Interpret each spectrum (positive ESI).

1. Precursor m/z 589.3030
589.302, 33 "precursor"
587.337, 11
587.255, 6
586.274, 6
557.281, 4
539.293, 4
512.290, 4
468.286, 4
467.234, 7 "C30H31N2O3+"
466.236, 7
464.220, 10
435.266, 5
364.238, 4
344.175, 28 "C22H22N3O+"
343.166, 100
334.242, 5
329.161, 5 "C17H21N4O3+"
325.205, 4
319.182, 4
283.149, 7 "C22H19+"
277.234, 4
277.206, 6
275.197, 5
265.180, 4 "C16H25O3+"
232.057, 4
229.134, 4 "C14H17N2O+"
216.190, 5
213.122, 6 "C10H17N2O3+"
211.130, 9 "C7H19N2O5+"
185.076, 5 "C4H13N2O6+"
184.077, 23 "C12H10NO+"
164.075, 5
159.094, 6
147.113, 5 "C6H15N2O2+"
143.094, 4
116.068, 8
Interpretation: Tentatively C=CC1=C(C)C(CC2=NC(=Cc3[nH]c(CC4NC(=O)C(C)=C4CC)c(C)c3CCC(=O)O)C(CCC(=O)O)=C2C)NC1=O (C33H40N4O6, [M+H]+). Class: Tetrapyrroles and derivatives. Retention 4.4 min.
Chance of each structure for C33H40N4O6 [M+H]+: C=CC1=C(C)C(CC2=NC(=Cc3[nH]c(CC4NC(=O)C(C)=C4CC)c(C)c3CCC(=O)O)C(CCC(=O)O)=C2C)NC1=O: 0.65; none of these: 0.35

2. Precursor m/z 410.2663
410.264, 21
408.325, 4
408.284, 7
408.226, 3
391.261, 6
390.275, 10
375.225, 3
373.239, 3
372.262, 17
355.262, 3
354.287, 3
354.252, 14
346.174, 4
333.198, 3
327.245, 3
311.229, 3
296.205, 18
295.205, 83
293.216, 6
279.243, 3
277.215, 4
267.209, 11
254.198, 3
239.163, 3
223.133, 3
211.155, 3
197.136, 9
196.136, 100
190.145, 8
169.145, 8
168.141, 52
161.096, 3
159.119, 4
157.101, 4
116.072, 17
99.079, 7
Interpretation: C21H36N3O5+; most likely C21H35N3O5 as [M+H]+. No structure assigned. Retention 4.4 min.

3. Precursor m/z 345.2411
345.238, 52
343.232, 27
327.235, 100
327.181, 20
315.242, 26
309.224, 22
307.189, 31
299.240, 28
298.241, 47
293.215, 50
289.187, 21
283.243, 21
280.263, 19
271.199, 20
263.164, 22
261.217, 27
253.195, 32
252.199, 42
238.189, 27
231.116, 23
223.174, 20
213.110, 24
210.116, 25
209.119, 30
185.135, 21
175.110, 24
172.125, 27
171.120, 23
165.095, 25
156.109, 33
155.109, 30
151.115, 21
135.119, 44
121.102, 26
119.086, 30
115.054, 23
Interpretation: Ion formula probably C22H33O3+. Some main peaks are unassigned, so the spectrum may be mixed. Retention 4.4 min.

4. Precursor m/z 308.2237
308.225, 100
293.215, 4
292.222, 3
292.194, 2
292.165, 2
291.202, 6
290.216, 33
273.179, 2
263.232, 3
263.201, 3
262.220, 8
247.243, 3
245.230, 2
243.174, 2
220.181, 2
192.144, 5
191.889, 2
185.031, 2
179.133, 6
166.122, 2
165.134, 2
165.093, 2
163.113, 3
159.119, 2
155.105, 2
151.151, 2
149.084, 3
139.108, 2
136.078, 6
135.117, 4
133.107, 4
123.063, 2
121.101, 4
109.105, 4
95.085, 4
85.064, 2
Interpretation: Ion formula probably C18H30NO3+. Retention 4.3 min.

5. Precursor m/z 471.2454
471.245, 50 "precursor"
469.270, 47
468.309, 17
468.211, 16
455.263, 21
454.251, 18
453.233, 40 "C24H37O6S+ loss of H2O"
452.260, 18
451.273, 20
434.301, 15
419.250, 17
373.278, 32
371.257, 20
356.272, 25
355.263, 100 "C21H39O2S+"
353.203, 16
337.246, 30
301.216, 25 "C20H29O2+"
276.160, 17
275.197, 20 "C18H27O2+"
274.171, 17
271.168, 15 "C18H23O2+"
257.201, 22
247.170, 19 "C16H23O2+"
199.152, 15 "C12H23S+"
193.111, 17
173.128, 16
171.099, 16
161.138, 19
159.120, 37 "C9H19S+"
147.118, 18 "C11H15+"
145.103, 34
137.095, 18 "C9H13O+"
134.108, 18
131.085, 16 "C10H11+"
123.082, 19
Interpretation: Ion formula probably C24H39O7S+. A better scan would help confirm this. Retention 4.5 min.

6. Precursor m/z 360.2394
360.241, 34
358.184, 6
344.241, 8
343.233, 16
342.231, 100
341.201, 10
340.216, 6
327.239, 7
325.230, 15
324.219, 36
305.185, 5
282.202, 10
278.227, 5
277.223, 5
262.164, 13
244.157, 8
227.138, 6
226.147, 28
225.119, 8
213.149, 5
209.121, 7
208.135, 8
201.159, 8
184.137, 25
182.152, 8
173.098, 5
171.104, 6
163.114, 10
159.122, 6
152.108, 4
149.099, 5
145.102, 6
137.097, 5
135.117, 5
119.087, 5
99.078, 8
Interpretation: Ion formula probably C18H34NO6+. This spectrum alone may not be enough to confirm it. Retention 4.4 min.

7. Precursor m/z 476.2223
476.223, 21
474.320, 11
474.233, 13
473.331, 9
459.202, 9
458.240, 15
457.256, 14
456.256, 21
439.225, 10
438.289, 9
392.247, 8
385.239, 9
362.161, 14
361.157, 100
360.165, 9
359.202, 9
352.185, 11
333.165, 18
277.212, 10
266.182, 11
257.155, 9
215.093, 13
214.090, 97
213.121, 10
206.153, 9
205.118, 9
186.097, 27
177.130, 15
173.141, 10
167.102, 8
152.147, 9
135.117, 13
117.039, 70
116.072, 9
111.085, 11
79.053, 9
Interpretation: Small ions: 135.117 C10H15+, 116.072 C5H10NO2+. Retention 4.5 min.

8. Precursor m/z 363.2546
363.256, 88 "precursor"
361.240, 12
361.217, 7
346.242, 17
345.243, 100 "C22H33O3+ loss of H2O"
328.239, 11
327.234, 79 "C22H31O2+ loss of 2 H2O"
325.218, 9
315.234, 9 "C21H31O2+ loss of CH4O2"
309.218, 8 "C22H29O+ loss of 3 H2O"
299.244, 6
284.124, 6
281.231, 12
272.208, 6
271.207, 26 "C19H27O+ loss of C3H8O3"
270.238, 7
254.199, 7
253.198, 44
251.177, 6 "C19H23+"
211.145, 6
207.136, 6 "C13H19O2+"
175.152, 7
161.135, 11
159.119, 36
148.123, 8
147.118, 15 "C11H15+"
145.101, 17 "C11H13+"
135.084, 7
133.104, 6
131.087, 9 "C10H11+"
121.104, 6
107.086, 8 "C8H11+"
105.069, 7 "C8H9+"
95.083, 7
91.057, 13
81.070, 6 "C6H9+"
Interpretation: C22H35O4+; most likely C22H34O4 as [M+H]+. No structure assigned. Class: Steroids and steroid derivatives. Retention 4.5 min.
Chance of each structure: Dinorhyocholic acid, CC(C(=O)O)C1CCC2C3C(O)C(O)C4CC(O)CCC4(C)C3CCC12C as [M+H-H2O]+: 0.12; CC1C(=O)OC2CC3C4CCC5CC(O)C(O)CC5(C)C4CCC3(C)C21 as [M+H]+: 0.09; CC(C(=O)O)C1CCC2C3CCC4CC(O)CCC4(C)C3C(=O)CC12C as [M+H]+: 0.08; Dinoravicholic acid, CC(C(=O)O)C1C(O)CC2C3C(O)CC4CC(O)CCC4(C)C3CCC21C as [M+H-H2O]+: 0.07; none of these: 0.64

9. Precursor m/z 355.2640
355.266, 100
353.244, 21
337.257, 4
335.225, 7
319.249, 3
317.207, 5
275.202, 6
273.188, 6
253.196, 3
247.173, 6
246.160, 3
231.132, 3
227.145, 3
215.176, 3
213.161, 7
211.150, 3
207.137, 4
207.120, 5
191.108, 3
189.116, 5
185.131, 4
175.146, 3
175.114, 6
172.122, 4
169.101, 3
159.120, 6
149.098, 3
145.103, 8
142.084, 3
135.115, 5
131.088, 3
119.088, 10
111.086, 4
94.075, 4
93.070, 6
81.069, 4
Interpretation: Ion formula probably C24H35O2+. Retention 4.5 min.

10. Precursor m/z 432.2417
432.244, 100 "precursor"
430.312, 11
430.225, 15
416.248, 5
415.237, 4
414.233, 10 "C21H33N3NaO4+ loss of H2O"
413.238, 3
412.228, 11
397.200, 3
396.227, 4
396.197, 4
395.222, 3
368.224, 6
353.231, 4
353.175, 3
351.219, 4 "C20H31O5+ loss of CH4N3Na"
335.225, 8
314.145, 12 "C15H21N3NaO3+"
304.120, 6
293.211, 10
292.227, 4
263.169, 3
258.117, 8
240.109, 14 "C12H15N3NaO+"
228.109, 3 "C11H15N3NaO+"
165.091, 4 "C10H13O2+"
158.028, 5
143.089, 4
139.113, 5 "C9H15O+"
137.098, 6 "C9H13O+"
123.118, 3 "C9H15+"
121.103, 7
120.067, 5 "C4H10NO3+"
97.065, 4 "C6H9O+"
95.087, 5 "C7H11+"
88.025, 3
Interpretation: C21H35N3NaO5+; most likely C21H35N3O5 as [M+Na]+. No structure assigned. Another ion of the same compound would help confirm this. Retention 4.3 min.

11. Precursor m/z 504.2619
502.334, 11
502.266, 12
501.330, 18
501.296, 9
489.279, 11
488.270, 11
485.340, 10
481.141, 11
425.309, 31
424.306, 71 "C24H42NO5+ loss of SO3"
421.311, 14
411.259, 22 "C23H39O4S+ loss of CH3NO4"
406.297, 18 "C24H40NO4+ loss of H2O4S"
389.273, 14 "C21H41O4S+"
373.272, 17
372.261, 28
371.260, 100 "C21H39O3S+"
369.240, 11
367.153, 11
365.170, 11
365.149, 9
354.251, 15 "C16H36NO7+"
353.249, 22 "C21H37O2S+"
335.241, 25
321.243, 10
293.217, 18
279.216, 10
276.197, 9
248.164, 26 "C15H22NO2+"
247.171, 9
216.136, 9 "C14H18NO+"
213.125, 26
157.102, 10 "C12H13+"
147.119, 10 "C8H19S+"
139.113, 9 "C9H15O+"
109.063, 9
Interpretation: Ion formula probably C24H42NO8S+. Retention 4.5 min.

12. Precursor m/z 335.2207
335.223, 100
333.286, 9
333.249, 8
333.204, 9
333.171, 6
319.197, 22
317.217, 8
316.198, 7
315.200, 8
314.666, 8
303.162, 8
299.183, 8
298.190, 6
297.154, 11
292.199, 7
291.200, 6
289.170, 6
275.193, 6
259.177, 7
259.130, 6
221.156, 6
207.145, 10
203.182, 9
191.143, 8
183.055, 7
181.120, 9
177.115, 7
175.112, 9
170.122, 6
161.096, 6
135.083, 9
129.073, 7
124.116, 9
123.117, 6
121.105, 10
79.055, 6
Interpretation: Composition C20H31O4+; not identified further. A better scan would help confirm this. Retention 4.4 min.

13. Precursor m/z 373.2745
373.275, 24 "precursor"
371.260, 100
356.270, 18
356.244, 18
355.265, 49 "C24H35O2+ loss of H2O"
355.224, 8
354.252, 17
353.249, 29
353.188, 7
336.221, 6
317.211, 6 "C20H29O3+ loss of C4H8"
296.226, 6
293.212, 11 "C18H29O3+ loss of C6H8"
275.199, 8 "C18H27O2+ loss of C6H10O"
269.197, 10
261.186, 8 "C17H25O2+"
254.201, 10
252.188, 7
245.156, 8
241.166, 9
229.168, 10
215.149, 8
213.169, 8
213.132, 8
198.141, 7
185.135, 7
183.119, 10
177.126, 7 "C12H17O+"
173.136, 7
171.117, 17 "C13H15+"
163.110, 6
147.116, 15 "C11H15+"
145.101, 8 "C11H13+"
135.116, 11 "C10H15+"
131.087, 15 "C10H11+"
121.105, 9
Interpretation: Ion formula probably C24H37O3+. Retention 4.5 min.

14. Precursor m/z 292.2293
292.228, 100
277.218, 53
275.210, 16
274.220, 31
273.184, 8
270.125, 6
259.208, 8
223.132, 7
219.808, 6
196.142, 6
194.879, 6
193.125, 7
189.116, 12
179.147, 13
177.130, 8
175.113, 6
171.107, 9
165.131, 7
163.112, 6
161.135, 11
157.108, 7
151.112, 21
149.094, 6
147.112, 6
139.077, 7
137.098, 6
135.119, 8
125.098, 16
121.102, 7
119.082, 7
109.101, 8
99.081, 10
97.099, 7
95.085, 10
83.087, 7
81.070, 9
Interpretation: Ion formula probably C18H30NO2+. A better scan would help confirm this. Retention 4.4 min.

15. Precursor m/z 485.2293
485.228, 24 "precursor"
483.356, 12
483.254, 17
483.214, 14
482.281, 11
469.230, 11
467.223, 14 "C26H36NaO4S+ loss of H2O"
465.289, 21
430.314, 11
403.215, 12
385.214, 20
372.266, 15
371.259, 15
371.206, 10 "C23H31O2S+"
370.244, 24
369.243, 100
369.201, 18 "C21H30NaO4+"
367.186, 11 "C21H28NaO4+"
359.158, 18
351.230, 12
351.182, 19
311.202, 13
300.195, 10
293.212, 15
223.147, 11
209.137, 10
199.110, 10
181.083, 10 "C8H14NaO3+"
163.114, 12 "C8H19OS+"
157.102, 15 "C12H13+"
153.090, 11 "C9H13O2+"
145.101, 14 "C11H13+"
131.087, 13 "C10H11+"
126.021, 12
121.108, 11
109.101, 14 "C8H13+"
Interpretation: Ion formula probably C26H38NaO5S+. Another ion of the same compound would help confirm this. Retention 4.4 min.

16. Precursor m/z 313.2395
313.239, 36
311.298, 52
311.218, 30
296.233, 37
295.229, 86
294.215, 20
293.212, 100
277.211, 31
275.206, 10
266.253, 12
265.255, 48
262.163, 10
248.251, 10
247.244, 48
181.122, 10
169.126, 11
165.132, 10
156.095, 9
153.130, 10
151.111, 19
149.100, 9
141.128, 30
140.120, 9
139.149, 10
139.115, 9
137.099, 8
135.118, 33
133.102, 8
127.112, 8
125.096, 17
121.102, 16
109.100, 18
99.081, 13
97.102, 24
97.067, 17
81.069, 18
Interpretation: Ion formula probably C18H33O4+. A better scan would help confirm this. Retention 4.5 min.

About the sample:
Species: Mus musculus
Acquired on: maXis
Preparation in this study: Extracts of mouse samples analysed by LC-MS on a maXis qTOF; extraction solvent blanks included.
Model: MUP-uPA
Genotype: Cd8a knockout
Title: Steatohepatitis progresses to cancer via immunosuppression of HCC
Tags: HCC, NAFLD, NASH
